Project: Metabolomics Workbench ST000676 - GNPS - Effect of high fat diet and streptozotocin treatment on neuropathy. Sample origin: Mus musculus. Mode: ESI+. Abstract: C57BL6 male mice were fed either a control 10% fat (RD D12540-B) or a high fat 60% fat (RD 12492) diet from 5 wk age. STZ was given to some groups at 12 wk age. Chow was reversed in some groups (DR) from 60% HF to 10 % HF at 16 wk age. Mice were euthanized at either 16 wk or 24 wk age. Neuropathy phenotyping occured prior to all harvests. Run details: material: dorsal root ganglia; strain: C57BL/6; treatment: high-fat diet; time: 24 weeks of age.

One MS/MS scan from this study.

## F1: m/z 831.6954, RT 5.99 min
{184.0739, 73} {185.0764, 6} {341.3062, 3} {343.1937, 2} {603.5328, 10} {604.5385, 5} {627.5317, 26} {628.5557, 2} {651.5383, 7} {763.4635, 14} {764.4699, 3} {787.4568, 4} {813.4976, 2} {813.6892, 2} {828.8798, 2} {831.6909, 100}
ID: A weak lead: SM 42:0;O4, C47H97N2O8P, [M+H-H2O]+.
Peak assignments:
  184.0739 = C5H15NO4P+
  831.6909 = C47H96N2O7P+ precursor
